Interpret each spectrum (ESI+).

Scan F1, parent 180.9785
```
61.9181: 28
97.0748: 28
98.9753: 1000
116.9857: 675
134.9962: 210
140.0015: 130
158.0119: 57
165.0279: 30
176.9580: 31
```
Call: Likely inorganic or metal-containing ion. RT = 4.2 min

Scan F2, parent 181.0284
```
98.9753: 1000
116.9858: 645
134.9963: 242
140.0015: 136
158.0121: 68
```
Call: Probably not a sample metabolite as such: calcium adduct ion, CaC6H9N2O2+. RT = 4.2 min

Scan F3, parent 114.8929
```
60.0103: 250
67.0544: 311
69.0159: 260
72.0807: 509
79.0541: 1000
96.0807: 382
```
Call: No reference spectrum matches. No formula scored well. RT = 4.3 min

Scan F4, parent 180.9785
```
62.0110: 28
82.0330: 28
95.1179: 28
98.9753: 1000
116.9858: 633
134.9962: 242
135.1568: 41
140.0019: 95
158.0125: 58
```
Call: Likely inorganic or metal-containing ion. RT = 4.3 min

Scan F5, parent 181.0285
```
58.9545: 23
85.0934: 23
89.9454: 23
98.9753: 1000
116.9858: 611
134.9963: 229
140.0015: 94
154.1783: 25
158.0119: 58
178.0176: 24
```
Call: Probably not a sample metabolite as such: calcium adduct ion, CaC6H9N2O2+. RT = 4.3 min

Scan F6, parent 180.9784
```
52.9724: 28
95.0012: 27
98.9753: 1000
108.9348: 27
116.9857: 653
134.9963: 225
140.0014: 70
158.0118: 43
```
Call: Likely inorganic or metal-containing ion. RT = 4.4 min

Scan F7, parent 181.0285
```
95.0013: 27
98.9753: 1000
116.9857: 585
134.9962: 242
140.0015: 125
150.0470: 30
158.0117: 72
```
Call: Probably not a sample metabolite as such: calcium adduct ion, CaC6H9N2O2+. RT = 4.4 min

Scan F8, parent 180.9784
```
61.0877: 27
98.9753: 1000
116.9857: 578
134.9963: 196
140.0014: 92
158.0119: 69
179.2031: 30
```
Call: Likely inorganic or metal-containing ion. RT = 4.5 min

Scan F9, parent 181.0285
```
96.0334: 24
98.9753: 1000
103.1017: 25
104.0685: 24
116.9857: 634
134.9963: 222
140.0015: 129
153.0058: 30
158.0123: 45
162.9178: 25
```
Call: Probably not a sample metabolite as such: calcium adduct ion, CaC6H9N2O2+. RT = 4.5 min

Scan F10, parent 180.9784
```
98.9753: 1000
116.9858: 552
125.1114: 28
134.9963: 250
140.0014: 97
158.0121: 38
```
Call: Likely inorganic or metal-containing ion. RT = 4.6 min

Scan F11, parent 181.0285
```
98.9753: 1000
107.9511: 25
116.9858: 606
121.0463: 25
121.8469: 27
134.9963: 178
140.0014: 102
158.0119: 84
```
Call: Probably not a sample metabolite as such: calcium adduct ion, CaC6H9N2O2+. RT = 4.6 min

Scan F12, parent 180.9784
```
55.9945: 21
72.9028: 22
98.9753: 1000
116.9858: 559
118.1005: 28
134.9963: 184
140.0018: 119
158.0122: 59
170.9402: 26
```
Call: Likely inorganic or metal-containing ion. RT = 4.7 min

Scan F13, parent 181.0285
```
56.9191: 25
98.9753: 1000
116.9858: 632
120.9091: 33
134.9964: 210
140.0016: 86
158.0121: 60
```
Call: Probably not a sample metabolite as such: calcium adduct ion, CaC6H9N2O2+. RT = 4.7 min

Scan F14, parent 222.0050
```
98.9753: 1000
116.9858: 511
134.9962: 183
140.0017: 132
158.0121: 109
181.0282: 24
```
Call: Probably not a sample metabolite as such: calcium adduct ion, CaC6H9NO4Na+. RT = 4.7 min

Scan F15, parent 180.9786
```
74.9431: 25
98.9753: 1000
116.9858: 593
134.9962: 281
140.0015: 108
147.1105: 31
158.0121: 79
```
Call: Likely inorganic or metal-containing ion. RT = 4.8 min

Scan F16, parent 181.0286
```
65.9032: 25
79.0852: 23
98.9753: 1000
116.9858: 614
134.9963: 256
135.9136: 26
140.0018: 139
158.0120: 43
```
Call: Probably not a sample metabolite as such: calcium adduct ion, CaC6H9N2O2+. RT = 4.8 min

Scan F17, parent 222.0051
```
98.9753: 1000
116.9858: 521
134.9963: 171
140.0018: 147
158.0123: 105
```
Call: Probably not a sample metabolite as such: calcium adduct ion, CaC6H9NO4Na+. RT = 4.9 min

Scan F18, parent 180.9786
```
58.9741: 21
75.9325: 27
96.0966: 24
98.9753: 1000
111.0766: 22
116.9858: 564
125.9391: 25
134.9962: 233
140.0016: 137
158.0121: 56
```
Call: Likely inorganic or metal-containing ion. RT = 4.9 min

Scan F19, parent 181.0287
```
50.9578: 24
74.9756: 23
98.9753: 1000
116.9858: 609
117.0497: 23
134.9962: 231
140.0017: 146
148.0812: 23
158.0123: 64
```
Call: Probably not a sample metabolite as such: calcium adduct ion, CaC6H9N2O2+. RT = 4.9 min

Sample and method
Instrument: Thermo Fusion
Method: positive ion mode
Run type: standard
Material: metabolite standards
Project: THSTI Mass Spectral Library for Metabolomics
Keywords: metabolomics, standards
